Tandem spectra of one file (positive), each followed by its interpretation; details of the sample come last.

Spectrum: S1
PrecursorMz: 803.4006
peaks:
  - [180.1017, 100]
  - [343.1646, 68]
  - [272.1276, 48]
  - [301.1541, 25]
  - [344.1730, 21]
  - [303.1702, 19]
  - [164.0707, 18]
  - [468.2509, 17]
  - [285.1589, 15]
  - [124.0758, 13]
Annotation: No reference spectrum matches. Formula: undetermined. By mass alone: 124.0758 C7H10NO+. RT 5.3 min.

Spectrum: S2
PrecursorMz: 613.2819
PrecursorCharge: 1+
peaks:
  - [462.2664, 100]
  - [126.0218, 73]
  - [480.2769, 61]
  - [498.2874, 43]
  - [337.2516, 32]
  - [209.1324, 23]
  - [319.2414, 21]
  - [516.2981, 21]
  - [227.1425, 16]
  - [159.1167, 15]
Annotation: Ion formula C26H49N2O10S2+; adduct and structure open. Class: Steroids and steroid derivatives. Estimated probability 0.97. RT 5.3 min.
Fragment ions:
  516.2981 C26H46NO7S+ (loss of H3NO3S)
  227.1425 C16H19O+
  159.1167 C12H15+
  126.0218 C2H8NO3S+

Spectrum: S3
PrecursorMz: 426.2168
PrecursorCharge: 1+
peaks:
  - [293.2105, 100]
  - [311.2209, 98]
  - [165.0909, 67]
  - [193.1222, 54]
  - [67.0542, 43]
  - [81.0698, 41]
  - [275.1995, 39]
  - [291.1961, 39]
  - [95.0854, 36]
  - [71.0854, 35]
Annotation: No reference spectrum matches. Formula: undetermined. By mass alone: 95.0854 C7H11+, 81.0698 C6H9+, 71.0854 C5H11+, 67.0542 C5H7+. RT 5.4 min.

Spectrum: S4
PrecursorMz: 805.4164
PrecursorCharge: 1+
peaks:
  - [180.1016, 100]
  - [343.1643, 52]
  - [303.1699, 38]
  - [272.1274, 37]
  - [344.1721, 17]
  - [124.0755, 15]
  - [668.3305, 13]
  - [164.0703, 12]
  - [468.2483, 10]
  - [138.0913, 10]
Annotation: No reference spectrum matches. Formula: undetermined. By mass alone: 138.0913 C8H12NO+, 124.0755 C7H10NO+. RT 5.4 min.

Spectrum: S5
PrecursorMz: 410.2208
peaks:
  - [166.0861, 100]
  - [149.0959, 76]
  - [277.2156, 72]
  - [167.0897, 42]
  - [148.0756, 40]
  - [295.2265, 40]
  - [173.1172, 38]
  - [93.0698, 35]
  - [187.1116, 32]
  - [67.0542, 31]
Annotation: Best ion formula, uncertain: C18H36NO7S+. This scan alone may not settle the call. Estimated probability 0.89. RT 5.4 min.
Fragment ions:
  187.1116 C13H15O+
  173.1172 C9H17O3+
  166.0861 C9H12NO2+
  149.0959 C10H13O+
  93.0698 C7H9+
  67.0542 C5H7+

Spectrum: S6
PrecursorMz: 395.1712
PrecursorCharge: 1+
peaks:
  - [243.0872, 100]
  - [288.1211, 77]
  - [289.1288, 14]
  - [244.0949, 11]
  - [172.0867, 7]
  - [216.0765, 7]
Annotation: Best ion formula, uncertain: C21H23N4O4+. Estimated probability 0.53. RT 5.4 min.
Fragment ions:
  289.1288 C14H17N4O3+
  288.1211 C14H16N4O3+•
  244.0949 C12H12N4O2+•
  243.0872 C12H11N4O2+
  216.0765 C11H10N3O2+
  172.0867 C10H10N3+

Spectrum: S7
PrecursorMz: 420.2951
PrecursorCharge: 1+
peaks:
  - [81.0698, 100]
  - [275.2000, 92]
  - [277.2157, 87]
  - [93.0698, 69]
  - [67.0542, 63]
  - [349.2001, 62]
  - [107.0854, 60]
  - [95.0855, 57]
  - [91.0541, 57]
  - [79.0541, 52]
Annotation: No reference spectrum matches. Tentative formulas, best first: C21H42NO7+ 0.61. The first would be C21H38O7 as [M+NH4]+. Assuming C21H42NO7+: fragments: 277.2157 C18H29O2+, 275.2000 C18H27O2+, 107.0854 C8H11+, 95.0855 C7H11+, 93.0698 C7H9+, 91.0541 C7H7+, 81.0698 C6H9+, 79.0541 C6H7+, 67.0542 C5H7+. RT 5.4 min.

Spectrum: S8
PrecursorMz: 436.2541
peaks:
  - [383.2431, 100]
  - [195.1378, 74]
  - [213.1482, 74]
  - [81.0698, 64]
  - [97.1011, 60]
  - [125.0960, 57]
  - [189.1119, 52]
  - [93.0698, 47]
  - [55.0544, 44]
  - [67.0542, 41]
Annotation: Ion C20H38NO9+, likely [M+NH4]+ of C20H34O9; structure open. Estimated probability 0.94. RT 5.4 min.
Fragment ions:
  213.1482 C12H21O3+
  195.1378 C12H19O2+
  189.1119 C9H17O4+
  125.0960 C8H13O+
  97.1011 C7H13+
  93.0698 C7H9+
  81.0698 C6H9+
  67.0542 C5H7+
  55.0544 C4H7+

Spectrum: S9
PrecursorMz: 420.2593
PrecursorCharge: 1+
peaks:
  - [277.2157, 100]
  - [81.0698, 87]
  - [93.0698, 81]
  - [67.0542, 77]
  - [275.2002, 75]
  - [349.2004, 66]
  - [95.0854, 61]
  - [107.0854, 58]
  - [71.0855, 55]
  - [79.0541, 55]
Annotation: Ion C20H38NO8+, likely [M+NH4]+ of C20H34O8; structure open. Estimated probability 0.87. RT 5.4 min.
Possible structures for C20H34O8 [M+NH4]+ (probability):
  5S-HETE di-endoperoxide, CCCCCC(O)CCC1OOC(C=CC(O)CCCC(=O)O)C2CC1OO2 (0.15)
  other (0.85)
Fragment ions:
  349.2004 C20H29O5+ (loss of H9NO3)
  277.2157 C18H29O2+
  275.2002 C18H27O2+
  107.0854 C8H11+
  95.0854 C7H11+
  93.0698 C7H9+
  81.0698 C6H9+
  79.0541 C6H7+
  71.0855 C5H11+
  67.0542 C5H7+

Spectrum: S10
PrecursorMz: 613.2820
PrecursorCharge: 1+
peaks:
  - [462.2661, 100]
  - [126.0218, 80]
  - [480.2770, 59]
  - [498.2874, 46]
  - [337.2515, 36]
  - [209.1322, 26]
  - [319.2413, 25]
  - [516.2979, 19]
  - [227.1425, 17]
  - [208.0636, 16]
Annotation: Ion formula C26H49N2O10S2+; adduct and structure open. Class: Steroids and steroid derivatives. Estimated probability 0.97. RT 5.4 min.
Fragment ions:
  516.2979 C26H46NO7S+ (loss of H3NO3S)
  227.1425 C16H19O+
  208.0636 C7H14NO4S+
  126.0218 C2H8NO3S+

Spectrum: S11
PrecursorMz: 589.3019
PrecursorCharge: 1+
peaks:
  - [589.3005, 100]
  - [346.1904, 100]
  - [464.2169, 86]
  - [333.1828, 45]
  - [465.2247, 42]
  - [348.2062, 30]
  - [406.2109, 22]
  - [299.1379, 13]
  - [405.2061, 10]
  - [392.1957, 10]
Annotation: Ion C33H41N4O6+, likely [M+H]+ of C33H40N4O6; structure open. Class: Tetrapyrroles and derivatives. Estimated probability 0.85. RT 5.4 min.
Possible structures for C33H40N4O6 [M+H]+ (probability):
  CC=C1C(=CC2=NC(=Cc3[nH]c(CC4NC(=O)C(CC)=C4C)c(C)c3CCC(=O)O)C(CCC(=O)O)=C2C)NC(=O)C1C (in silico) (0.10)
  other (0.90)
Fragment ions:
  589.3005 C33H41N4O6+ (precursor)
  465.2247 C26H31N3O5+•
  464.2169 C26H30N3O5+
  406.2109 C24H28N3O3+
  405.2061 C26H29O4+
  392.1957 C23H26N3O3+
  348.2062 C22H26N3O+
  346.1904 C22H24N3O+
  333.1828 C21H23N3O+•
  299.1379 C17H19N2O3+

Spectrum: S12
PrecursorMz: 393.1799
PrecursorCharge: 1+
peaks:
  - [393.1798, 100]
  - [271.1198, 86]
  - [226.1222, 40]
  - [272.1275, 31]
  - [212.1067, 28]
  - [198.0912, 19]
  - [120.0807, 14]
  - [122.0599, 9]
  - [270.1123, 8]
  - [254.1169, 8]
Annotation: Best ion formula, uncertain: C23H25N2O4+. Another ion of the same compound would help confirm this. Estimated probability 0.76. RT 5.4 min.
Fragment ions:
  393.1798 C23H25N2O4+ (precursor)
  272.1275 C16H18NO3+
  271.1198 C16H17NO3+•
  270.1123 C16H16NO3+
  254.1169 C16H16NO2+
  226.1222 C15H16NO+
  212.1067 C14H14NO+
  198.0912 C13H12NO+
  122.0599 C7H8NO+
  120.0807 C8H10N+

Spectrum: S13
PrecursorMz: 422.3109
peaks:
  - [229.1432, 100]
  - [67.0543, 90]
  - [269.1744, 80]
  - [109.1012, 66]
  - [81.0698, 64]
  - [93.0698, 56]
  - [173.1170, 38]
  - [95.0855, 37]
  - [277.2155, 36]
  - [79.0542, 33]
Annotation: Probably MG 18:1;O3, C21H40O7, as [M+NH4]+. Estimated probability 0.72. RT 5.5 min.
Fragment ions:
  277.2155 C18H29O2+
  229.1432 C12H21O4+
  173.1170 C9H17O3+
  109.1012 C8H13+
  95.0855 C7H11+
  93.0698 C7H9+
  81.0698 C6H9+
  79.0542 C6H7+
  67.0543 C5H7+

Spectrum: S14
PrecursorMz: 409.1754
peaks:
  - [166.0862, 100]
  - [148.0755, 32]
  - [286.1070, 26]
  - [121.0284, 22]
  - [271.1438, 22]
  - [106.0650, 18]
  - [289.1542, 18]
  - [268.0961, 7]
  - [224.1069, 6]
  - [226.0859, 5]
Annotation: Ion C23H25N2O5+, likely [M+H]+ of C23H24N2O5; structure open. Class: Benzene and substituted derivatives. Estimated probability 0.86. RT 5.5 min.
Fragment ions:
  289.1542 C16H21N2O3+
  286.1070 C16H16NO4+
  271.1438 C16H19N2O2+
  268.0961 C16H14NO3+
  226.0859 C14H12NO2+
  224.1069 C15H14NO+
  166.0862 C9H12NO2+
  148.0755 C9H10NO+
  121.0284 C7H5O2+
  106.0650 C7H8N+

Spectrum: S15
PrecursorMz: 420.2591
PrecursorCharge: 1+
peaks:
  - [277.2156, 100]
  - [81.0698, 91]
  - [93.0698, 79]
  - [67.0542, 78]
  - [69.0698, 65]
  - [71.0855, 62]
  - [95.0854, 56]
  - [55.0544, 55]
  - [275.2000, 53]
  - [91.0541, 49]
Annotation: Ion C20H38NO8+, likely [M+NH4]+ of C20H34O8; structure open. Estimated probability 0.87. RT 5.5 min.
Possible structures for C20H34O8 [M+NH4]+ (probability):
  5S-HETE di-endoperoxide, CCCCCC(O)CCC1OOC(C=CC(O)CCCC(=O)O)C2CC1OO2 (0.15)
  other (0.85)
Fragment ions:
  277.2156 C18H29O2+
  275.2000 C18H27O2+
  95.0854 C7H11+
  93.0698 C7H9+
  91.0541 C7H7+
  81.0698 C6H9+
  71.0855 C5H11+
  69.0698 C5H9+
  67.0542 C5H7+
  55.0544 C4H7+

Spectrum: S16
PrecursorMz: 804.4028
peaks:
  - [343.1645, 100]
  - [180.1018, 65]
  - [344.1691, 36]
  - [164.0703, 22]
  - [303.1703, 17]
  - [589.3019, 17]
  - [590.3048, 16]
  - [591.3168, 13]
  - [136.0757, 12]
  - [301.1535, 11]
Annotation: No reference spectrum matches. Formula: undetermined. By mass alone: 136.0757 C8H10NO+. RT 5.5 min.

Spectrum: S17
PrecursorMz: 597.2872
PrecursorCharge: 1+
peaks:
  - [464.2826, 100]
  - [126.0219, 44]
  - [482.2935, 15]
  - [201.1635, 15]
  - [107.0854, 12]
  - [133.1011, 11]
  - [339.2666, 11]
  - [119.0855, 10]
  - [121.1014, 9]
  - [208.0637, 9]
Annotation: Ion formula C26H49N2O9S2+; adduct and structure open. RT 5.5 min.

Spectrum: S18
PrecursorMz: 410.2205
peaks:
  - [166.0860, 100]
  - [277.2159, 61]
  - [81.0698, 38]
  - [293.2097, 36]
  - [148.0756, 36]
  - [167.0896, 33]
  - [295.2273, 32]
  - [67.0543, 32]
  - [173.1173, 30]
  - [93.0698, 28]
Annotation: Best ion formula, uncertain: C18H36NO7S+. This scan alone may not settle the call. Estimated probability 0.89. RT 5.5 min.
Fragment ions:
  173.1173 C9H17O3+
  166.0860 C9H12NO2+
  93.0698 C7H9+
  81.0698 C6H9+
  67.0543 C5H7+

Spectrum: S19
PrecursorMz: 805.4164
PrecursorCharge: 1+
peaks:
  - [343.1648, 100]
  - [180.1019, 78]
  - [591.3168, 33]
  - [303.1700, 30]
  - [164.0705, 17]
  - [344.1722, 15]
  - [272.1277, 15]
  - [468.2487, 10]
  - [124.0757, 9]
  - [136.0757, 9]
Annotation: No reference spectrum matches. Formula: undetermined. By mass alone: 136.0757 C8H10NO+, 124.0757 C7H10NO+. RT 5.5 min.

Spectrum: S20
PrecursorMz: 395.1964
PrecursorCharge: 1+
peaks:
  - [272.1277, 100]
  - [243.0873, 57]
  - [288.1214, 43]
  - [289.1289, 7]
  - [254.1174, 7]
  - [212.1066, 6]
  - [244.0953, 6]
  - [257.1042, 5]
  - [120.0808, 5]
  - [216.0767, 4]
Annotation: Ion formula C23H27N2O4+; adduct and structure open. This scan alone may not settle the call. RT 5.5 min.

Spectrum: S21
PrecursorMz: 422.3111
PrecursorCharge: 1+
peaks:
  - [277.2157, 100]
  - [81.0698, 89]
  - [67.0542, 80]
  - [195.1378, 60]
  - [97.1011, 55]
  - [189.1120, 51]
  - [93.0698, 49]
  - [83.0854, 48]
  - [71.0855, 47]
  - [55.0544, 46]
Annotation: Probably MG 18:1;O3, C21H40O7, as [M+NH4]+. Estimated probability 0.84. RT 5.5 min.
Fragment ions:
  277.2157 C18H29O2+
  195.1378 C12H19O2+
  189.1120 C9H17O4+
  97.1011 C7H13+
  93.0698 C7H9+
  83.0854 C6H11+
  81.0698 C6H9+
  71.0855 C5H11+
  67.0542 C5H7+
  55.0544 C4H7+

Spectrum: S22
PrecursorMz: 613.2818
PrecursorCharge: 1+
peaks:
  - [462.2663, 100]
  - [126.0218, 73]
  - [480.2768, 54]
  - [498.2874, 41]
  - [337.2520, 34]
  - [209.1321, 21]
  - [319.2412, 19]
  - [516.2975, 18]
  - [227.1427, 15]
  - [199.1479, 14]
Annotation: Ion formula C26H49N2O10S2+; adduct and structure open. Class: Steroids and steroid derivatives. Estimated probability 0.97. RT 5.5 min.
Fragment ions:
  516.2975 C26H46NO7S+ (loss of H3NO3S)
  227.1427 C16H19O+
  199.1479 C15H19+
  126.0218 C2H8NO3S+

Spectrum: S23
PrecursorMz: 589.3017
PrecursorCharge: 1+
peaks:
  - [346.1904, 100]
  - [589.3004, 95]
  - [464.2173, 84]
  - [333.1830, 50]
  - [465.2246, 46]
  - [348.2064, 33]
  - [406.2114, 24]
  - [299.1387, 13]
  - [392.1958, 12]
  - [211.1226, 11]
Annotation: Ion C33H41N4O6+, likely [M+H]+ of C33H40N4O6; structure open. Class: Tetrapyrroles and derivatives. Estimated probability 0.85. RT 5.5 min.
Possible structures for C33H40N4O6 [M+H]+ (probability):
  CC=C1C(=CC2=NC(=Cc3[nH]c(CC4NC(=O)C(CC)=C4C)c(C)c3CCC(=O)O)C(CCC(=O)O)=C2C)NC(=O)C1C (in silico) (0.10)
  other (0.90)
Fragment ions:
  589.3004 C33H41N4O6+ (precursor)
  465.2246 C26H31N3O5+•
  464.2173 C26H30N3O5+
  406.2114 C24H28N3O3+
  392.1958 C23H26N3O3+
  348.2064 C22H26N3O+
  346.1904 C22H24N3O+
  333.1830 C21H23N3O+•
  299.1387 C17H19N2O3+
  211.1226 C14H15N2+

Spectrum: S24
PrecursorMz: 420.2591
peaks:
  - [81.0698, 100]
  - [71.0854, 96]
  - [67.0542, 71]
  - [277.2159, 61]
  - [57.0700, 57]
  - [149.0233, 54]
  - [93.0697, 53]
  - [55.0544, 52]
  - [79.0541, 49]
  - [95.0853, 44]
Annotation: Ion C20H38NO8+, likely [M+NH4]+ of C20H34O8; structure open. Estimated probability 0.86. RT 5.5 min.
Possible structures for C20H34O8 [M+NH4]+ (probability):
  5S-HETE di-endoperoxide, CCCCCC(O)CCC1OOC(C=CC(O)CCCC(=O)O)C2CC1OO2 (0.15)
  other (0.85)
Fragment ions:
  277.2159 C18H29O2+
  149.0233 C8H5O3+
  95.0853 C7H11+
  93.0697 C7H9+
  81.0698 C6H9+
  79.0541 C6H7+
  71.0854 C5H11+
  67.0542 C5H7+
  57.0700 C4H9+
  55.0544 C4H7+

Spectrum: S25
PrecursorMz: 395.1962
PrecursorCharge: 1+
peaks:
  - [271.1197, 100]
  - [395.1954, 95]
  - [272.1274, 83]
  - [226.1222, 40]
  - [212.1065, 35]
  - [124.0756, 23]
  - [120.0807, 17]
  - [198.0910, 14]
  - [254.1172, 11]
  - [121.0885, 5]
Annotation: Ion C23H27N2O4+, likely [M+H]+ of C23H26N2O4; structure open. This scan alone may not settle the call. Estimated probability 0.72. RT 5.5 min.
Fragment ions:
  395.1954 C23H27N2O4+ (precursor)
  272.1274 C16H18NO3+
  271.1197 C16H17NO3+•
  254.1172 C16H16NO2+
  226.1222 C15H16NO+
  212.1065 C14H14NO+
  198.0910 C13H12NO+
  124.0756 C7H10NO+
  120.0807 C8H10N+

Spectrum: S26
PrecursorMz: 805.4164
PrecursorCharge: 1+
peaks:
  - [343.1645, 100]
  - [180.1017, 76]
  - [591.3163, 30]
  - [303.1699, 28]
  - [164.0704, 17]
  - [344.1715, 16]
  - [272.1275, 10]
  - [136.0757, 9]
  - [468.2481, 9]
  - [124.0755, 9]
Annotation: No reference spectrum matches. Formula: undetermined. By mass alone: 136.0757 C8H10NO+, 124.0755 C7H10NO+. RT 5.5 min.

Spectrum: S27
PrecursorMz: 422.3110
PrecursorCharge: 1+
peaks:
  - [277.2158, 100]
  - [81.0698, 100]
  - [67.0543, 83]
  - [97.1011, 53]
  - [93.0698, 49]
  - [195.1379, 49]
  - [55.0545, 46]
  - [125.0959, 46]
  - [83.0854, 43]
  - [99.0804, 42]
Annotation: Probably MG 18:1;O3, C21H40O7, as [M+NH4]+. Estimated probability 0.84. RT 5.6 min.
Fragment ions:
  277.2158 C18H29O2+
  195.1379 C12H19O2+
  125.0959 C8H13O+
  99.0804 C6H11O+
  97.1011 C7H13+
  93.0698 C7H9+
  83.0854 C6H11+
  81.0698 C6H9+
  67.0543 C5H7+
  55.0545 C4H7+

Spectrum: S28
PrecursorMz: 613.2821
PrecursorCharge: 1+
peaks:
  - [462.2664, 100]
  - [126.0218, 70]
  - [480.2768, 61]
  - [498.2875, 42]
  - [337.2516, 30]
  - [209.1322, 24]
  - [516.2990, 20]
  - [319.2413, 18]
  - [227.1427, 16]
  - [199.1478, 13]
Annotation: Ion formula C26H49N2O10S2+; adduct and structure open. Class: Steroids and steroid derivatives. Estimated probability 0.97. RT 5.6 min.
Fragment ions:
  516.2990 C26H46NO7S+ (loss of H3NO3S)
  227.1427 C16H19O+
  199.1478 C15H19+
  126.0218 C2H8NO3S+

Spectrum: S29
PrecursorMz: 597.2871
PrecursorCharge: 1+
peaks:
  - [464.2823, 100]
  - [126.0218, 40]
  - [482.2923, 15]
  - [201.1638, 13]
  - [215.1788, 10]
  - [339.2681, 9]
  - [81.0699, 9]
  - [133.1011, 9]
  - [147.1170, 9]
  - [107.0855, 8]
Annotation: Ion formula C26H49N2O9S2+; adduct and structure open. RT 5.6 min.

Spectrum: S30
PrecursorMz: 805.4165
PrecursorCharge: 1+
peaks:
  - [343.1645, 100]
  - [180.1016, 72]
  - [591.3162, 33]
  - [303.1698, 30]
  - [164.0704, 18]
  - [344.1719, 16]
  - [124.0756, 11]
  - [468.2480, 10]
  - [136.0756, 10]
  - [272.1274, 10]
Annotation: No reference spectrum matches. Formula: undetermined. By mass alone: 136.0756 C8H10NO+, 124.0756 C7H10NO+. RT 5.6 min.

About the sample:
Source: Mus musculus
MS platform: Q Exactive
Data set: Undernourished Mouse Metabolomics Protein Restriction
